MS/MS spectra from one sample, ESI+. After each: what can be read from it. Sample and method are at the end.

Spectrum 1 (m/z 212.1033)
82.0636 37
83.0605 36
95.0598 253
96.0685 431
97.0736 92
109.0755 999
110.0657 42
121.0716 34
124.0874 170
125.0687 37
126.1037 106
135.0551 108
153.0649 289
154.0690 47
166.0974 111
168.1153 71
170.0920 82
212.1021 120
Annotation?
Likely N-Acetyl-3-methylhistidine, CC(=O)NC(Cc1cncn1C)C(=O)O (C9H13N3O3, [M+H]+). Class: Carboxylic acids and derivatives. Elutes at 13 s.
Structure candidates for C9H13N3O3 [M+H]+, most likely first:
N-Acetyl-3-methylhistidine, CC(=O)NC(Cc1cncn1C)C(=O)O: 0.78
N-Acetyl-1-methyl-histidine, CC(=O)NC(Cc1cn(C)cn1)C(=O)O: 0.03
not listed: 0.19
Assigned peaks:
212.1021: C9H14N3O3+ (precursor)
170.0920: C7H12N3O2+
166.0974: C8H12N3O+
153.0649: C7H9N2O2+
135.0551: C7H7N2O+
124.0874: C6H10N3+
109.0755: C6H9N2+
95.0598: C5H7N2+

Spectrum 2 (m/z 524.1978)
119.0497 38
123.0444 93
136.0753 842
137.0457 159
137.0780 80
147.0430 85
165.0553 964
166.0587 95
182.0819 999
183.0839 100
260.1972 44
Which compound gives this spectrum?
By mass alone: 137.0457 C5H5N4O+, 136.0753 C8H10NO+, 123.0444 C7H7O2+. Commonly read as 136.0753 (tyrosine immonium), though other structures fit. Elutes at 22 s.

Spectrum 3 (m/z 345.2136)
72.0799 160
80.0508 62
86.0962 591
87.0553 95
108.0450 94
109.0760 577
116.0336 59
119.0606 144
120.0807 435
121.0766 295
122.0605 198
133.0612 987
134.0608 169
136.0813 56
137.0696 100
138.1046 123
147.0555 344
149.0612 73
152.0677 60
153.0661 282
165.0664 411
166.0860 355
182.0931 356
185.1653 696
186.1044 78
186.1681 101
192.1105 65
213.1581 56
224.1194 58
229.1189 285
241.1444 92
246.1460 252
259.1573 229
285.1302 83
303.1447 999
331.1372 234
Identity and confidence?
Ion C15H29N4O5+, likely [M+H]+ of C15H28N4O5; structure open. Class: Polypeptides. This scan alone may not settle the call. Elutes at 34 s.
Structure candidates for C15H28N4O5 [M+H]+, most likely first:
Val-Leu-Asn, CC(C)CC(NC(=O)C(N)C(C)C)C(=O)NC(CC(N)=O)C(=O)O: 0.17
Val-Ile-Asn, CCC(C)C(NC(=O)C(N)C(C)C)C(=O)NC(CC(N)=O)C(=O)O: 0.07
not listed: 0.76
Assigned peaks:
241.1444: C14H17N4+
229.1189: C10H17N2O4+
185.1653: C10H21N2O+
182.0931: C8H12N3O2+
166.0860: C9H12NO2+
165.0664: C8H9N2O2+
153.0661: C7H9N2O2+
147.0555: C8H7N2O+
134.0608: C8H8NO+
133.0612: C4H9N2O3+
122.0605: C7H8NO+
121.0766: C7H9N2+
120.0807: C8H10N+
119.0606: C7H7N2+
116.0336: C4H6NO3+
109.0760: C6H9N2+
108.0450: C6H6NO+
87.0553: C3H7N2O+
86.0962: C5H12N+
72.0799: C4H10N+

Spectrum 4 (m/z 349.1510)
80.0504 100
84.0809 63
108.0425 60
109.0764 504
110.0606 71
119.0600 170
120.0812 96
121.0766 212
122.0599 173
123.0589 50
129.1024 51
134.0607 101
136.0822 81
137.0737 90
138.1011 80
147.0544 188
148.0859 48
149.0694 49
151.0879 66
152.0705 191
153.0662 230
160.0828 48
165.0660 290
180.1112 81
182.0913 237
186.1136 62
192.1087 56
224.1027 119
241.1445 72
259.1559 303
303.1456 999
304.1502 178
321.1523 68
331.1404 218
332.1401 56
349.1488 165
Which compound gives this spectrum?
Ion C16H21N4O5+, likely [M+H]+ of C16H20N4O5; structure open. Elutes at 36 s.
Assigned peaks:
349.1488: C16H21N4O5+ (precursor)
331.1404: C16H19N4O4+
303.1456: C15H19N4O3+
259.1559: C14H19N4O+
241.1445: C14H17N4+
224.1027: C10H14N3O3+
182.0913: C8H12N3O2+
165.0660: C8H9N2O2+
153.0662: C7H9N2O2+
152.0705: C8H10NO2+
148.0859: C8H10N3+
147.0544: C8H7N2O+
134.0607: C8H8NO+
129.1024: C6H13N2O+
122.0599: C7H8NO+
121.0766: C7H9N2+
120.0812: C8H10N+
119.0600: C7H7N2+
110.0606: C6H8NO+
109.0764: C6H9N2+
84.0809: C5H10N+
80.0504: C5H6N+

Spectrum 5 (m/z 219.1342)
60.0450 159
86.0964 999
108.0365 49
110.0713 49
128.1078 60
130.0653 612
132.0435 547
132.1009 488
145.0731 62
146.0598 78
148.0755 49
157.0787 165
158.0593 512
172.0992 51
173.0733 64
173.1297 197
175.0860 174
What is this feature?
[M+H]+ of C9H18N2O4; a weak lead is Serylleucine, CC(C)CC(NC(=O)C(N)CO)C(=O)O or something close to it. Class: Carboxylic acids and derivatives. Elutes at 36 s.
Structure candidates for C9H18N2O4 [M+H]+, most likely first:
Serylleucine, CC(C)CC(NC(=O)C(N)CO)C(=O)O: 0.16
Ser-Ile, CCC(C)C(NC(=O)C(N)CO)C(=O)O: 0.04
not listed: 0.80
Assigned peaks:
148.0755: C9H10NO+
132.1009: C6H14NO2+
130.0653: C9H8N+
128.1078: C7H14NO+
86.0964: C5H12N+
60.0450: C2H6NO+

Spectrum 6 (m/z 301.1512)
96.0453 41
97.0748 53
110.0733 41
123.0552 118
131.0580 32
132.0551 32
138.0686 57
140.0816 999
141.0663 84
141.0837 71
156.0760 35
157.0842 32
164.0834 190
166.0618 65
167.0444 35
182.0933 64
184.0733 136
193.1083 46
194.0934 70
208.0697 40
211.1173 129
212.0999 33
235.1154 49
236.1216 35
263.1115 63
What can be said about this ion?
Tentative composition C12H21N4O5+. Elutes at 37 s.
Assigned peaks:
193.1083: C9H13N4O+
166.0618: C7H8N3O2+
164.0834: C10H12O2+•
141.0663: C6H9N2O2+
140.0816: C6H10N3O+
123.0552: C6H7N2O+
96.0453: C5H6NO+

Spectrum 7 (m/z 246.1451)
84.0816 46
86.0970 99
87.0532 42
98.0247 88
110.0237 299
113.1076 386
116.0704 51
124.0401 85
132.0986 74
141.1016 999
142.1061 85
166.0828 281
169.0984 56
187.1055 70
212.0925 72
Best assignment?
[M+H]+ of C10H19N3O4; a weak lead is Asn-Leu, CC(C)CC(NC(=O)C(N)CC(N)=O)C(=O)O or something close to it. Class: Carboxylic acids and derivatives. Elutes at 38 s.
Structure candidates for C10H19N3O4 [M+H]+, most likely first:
Asn-Leu, CC(C)CC(NC(=O)C(N)CC(N)=O)C(=O)O: 0.65
Asparaginyl-Isoleucine, CCC(C)C(NC(=O)C(N)CC(N)=O)C(=O)O: 0.04
not listed: 0.31
Assigned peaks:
166.0828: C4H12N3O4+
141.1016: C7H13N2O+
124.0401: C6H6NO2+
116.0704: C5H10NO2+
113.1076: C6H13N2+
110.0237: C5H4NO2+
86.0970: C5H12N+
84.0816: C5H10N+

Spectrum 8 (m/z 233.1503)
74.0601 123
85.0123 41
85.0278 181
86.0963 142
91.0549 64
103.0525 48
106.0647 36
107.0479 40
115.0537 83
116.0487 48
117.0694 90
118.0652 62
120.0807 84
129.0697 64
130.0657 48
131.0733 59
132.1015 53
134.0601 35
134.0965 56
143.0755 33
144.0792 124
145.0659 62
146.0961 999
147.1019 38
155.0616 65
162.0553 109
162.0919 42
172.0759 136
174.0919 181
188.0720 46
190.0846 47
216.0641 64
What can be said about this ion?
Ion C10H21N2O4+, likely [M+H]+ of C10H20N2O4; structure open. Elutes at 42 s.

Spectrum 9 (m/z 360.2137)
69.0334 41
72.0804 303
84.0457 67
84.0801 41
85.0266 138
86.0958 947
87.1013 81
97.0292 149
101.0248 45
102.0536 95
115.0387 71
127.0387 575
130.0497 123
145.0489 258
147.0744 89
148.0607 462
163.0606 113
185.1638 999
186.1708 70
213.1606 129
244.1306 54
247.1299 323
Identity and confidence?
Ion C16H30N3O6+, likely [M+H]+ of C16H29N3O6; structure open. Elutes at 45 s.
Structure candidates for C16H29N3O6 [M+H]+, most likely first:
Leu-Val-Glu, CC(C)CC(N)C(=O)NC(C(=O)NC(CCC(=O)O)C(=O)O)C(C)C: 0.07
Ile-Val-Glu, CCC(C)C(N)C(=O)NC(C(=O)NC(CCC(=O)O)C(=O)O)C(C)C: 0.04
not listed: 0.89
Assigned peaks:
185.1638: C10H21N2O+
163.0606: C6H11O5+
148.0607: C5H10NO4+
145.0489: C6H9O4+
130.0497: C5H8NO3+
127.0387: C6H7O3+
115.0387: C5H7O3+
97.0292: C5H5O2+
86.0958: C5H12N+
84.0801: C5H10N+
72.0804: C4H10N+
69.0334: C4H5O+

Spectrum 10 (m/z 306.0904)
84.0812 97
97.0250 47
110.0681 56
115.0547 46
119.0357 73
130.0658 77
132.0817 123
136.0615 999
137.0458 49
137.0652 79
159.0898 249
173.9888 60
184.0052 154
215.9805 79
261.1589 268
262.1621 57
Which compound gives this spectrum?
By mass alone: 136.0615 C5H6N5+, 84.0812 C5H10N+. Commonly read as 136.0615 (protonated adenine), though other structures fit. Elutes at 48 s.

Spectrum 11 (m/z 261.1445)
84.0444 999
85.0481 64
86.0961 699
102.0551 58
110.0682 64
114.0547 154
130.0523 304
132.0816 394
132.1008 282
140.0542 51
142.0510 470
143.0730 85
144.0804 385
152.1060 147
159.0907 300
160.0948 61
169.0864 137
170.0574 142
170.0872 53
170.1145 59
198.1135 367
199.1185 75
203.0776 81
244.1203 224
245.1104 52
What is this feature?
Tentative composition C11H21N2O5+. Another ion of the same compound would help confirm this. Elutes at 68 s.
Assigned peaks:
170.0574: C8H10O4+•
169.0864: C9H13O3+
159.0907: C10H11N2+
152.1060: C9H14NO+
144.0804: C10H10N+
132.0816: C9H10N+
130.0523: C8H6N2+•
114.0547: C5H8NO2+
102.0551: C4H8NO2+
86.0961: C5H12N+
84.0444: C4H6NO+

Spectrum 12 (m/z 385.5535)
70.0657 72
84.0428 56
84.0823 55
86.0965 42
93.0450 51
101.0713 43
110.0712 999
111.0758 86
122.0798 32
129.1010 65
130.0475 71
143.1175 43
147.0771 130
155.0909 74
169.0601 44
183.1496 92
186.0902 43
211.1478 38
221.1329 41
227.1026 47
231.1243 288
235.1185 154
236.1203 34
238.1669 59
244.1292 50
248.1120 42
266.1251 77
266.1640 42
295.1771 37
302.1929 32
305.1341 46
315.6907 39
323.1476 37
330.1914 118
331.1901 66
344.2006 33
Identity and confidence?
By mass alone: 110.0712 C5H8N3+, 93.0450 C5H5N2+, 70.0657 C4H8N+. Commonly read as 110.0712 (histidine immonium), though other structures fit. Elutes at 69 s.

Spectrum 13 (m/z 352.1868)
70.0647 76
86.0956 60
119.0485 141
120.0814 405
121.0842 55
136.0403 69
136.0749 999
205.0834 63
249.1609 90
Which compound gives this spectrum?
[M+H]+ of C17H25N3O5; a weak lead is Tyr-Leu-Gly, CC(C)CC(NC(=O)C(N)Cc1ccc(O)cc1)C(=O)NCC(=O)O or something close to it. Elutes at 75 s.
Structure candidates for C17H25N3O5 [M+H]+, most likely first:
Tyr-Leu-Gly, CC(C)CC(NC(=O)C(N)Cc1ccc(O)cc1)C(=O)NCC(=O)O: 0.17
Tyr-Ile-Gly, CCC(C)C(NC(=O)C(N)Cc1ccc(O)cc1)C(=O)NCC(=O)O: 0.05
not listed: 0.78
Assigned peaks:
136.0749: C8H10NO+
120.0814: C8H10N+
119.0485: C8H7O+
86.0956: C5H12N+
70.0647: C4H8N+

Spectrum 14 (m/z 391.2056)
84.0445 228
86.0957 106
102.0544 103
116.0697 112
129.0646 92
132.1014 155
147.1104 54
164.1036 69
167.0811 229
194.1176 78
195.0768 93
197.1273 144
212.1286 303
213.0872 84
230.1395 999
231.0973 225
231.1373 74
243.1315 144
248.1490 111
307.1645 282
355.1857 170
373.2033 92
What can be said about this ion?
Ion C17H31N2O8+, likely [M+H]+ of C17H30N2O8; structure open. Class: Carboxylic acids and derivatives. Elutes at 75 s.
Structure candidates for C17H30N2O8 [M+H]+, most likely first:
CC(C)CC(NCC(=O)C(O)C(O)C(O)CO)C(=O)N1CCCC1C(=O)O (in silico): 0.15
not listed: 0.85
Assigned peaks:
355.1857: C17H27N2O6+
307.1645: C16H23N2O4+
248.1490: C11H22NO5+
231.1373: C15H19O2+
231.0973: C9H15N2O5+
230.1395: C11H20NO4+
213.0872: C9H13N2O4+
212.1286: C11H18NO3+
195.0768: C9H11N2O3+
194.1176: C11H16NO2+
167.0811: C8H11N2O2+
132.1014: C6H14NO2+
116.0697: C5H10NO2+
102.0544: C4H8NO2+
86.0957: C5H12N+
84.0445: C4H6NO+

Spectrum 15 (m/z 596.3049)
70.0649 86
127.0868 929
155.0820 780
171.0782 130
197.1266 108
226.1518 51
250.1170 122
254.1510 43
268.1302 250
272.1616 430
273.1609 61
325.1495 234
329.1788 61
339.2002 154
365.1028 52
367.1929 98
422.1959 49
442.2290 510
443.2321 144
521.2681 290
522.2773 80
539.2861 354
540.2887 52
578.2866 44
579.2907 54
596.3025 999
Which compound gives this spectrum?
By mass alone: 155.0820 C7H11N2O2+, 127.0868 C6H11N2O+, 70.0649 C4H8N+. Elutes at 77 s.

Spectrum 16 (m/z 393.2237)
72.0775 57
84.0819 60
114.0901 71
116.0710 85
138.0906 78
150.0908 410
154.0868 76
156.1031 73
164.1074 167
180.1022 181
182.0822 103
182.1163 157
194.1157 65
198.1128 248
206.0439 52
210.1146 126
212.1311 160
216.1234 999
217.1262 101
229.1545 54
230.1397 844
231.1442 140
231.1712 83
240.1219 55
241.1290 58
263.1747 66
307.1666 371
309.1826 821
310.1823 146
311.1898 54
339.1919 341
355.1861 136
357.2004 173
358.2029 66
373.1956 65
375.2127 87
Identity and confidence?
Ion C17H33N2O8+, likely [M+H]+ of C17H32N2O8; structure open. Elutes at 81 s.

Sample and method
Source given for the study: food metagenome
Instrument: maXis
Preparation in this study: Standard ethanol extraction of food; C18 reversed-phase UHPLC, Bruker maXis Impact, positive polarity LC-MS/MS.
Extract: ethanol
Material: Bagel
Method: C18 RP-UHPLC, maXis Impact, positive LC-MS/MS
Title: GFOP - Food - Plate13 complex
Accession: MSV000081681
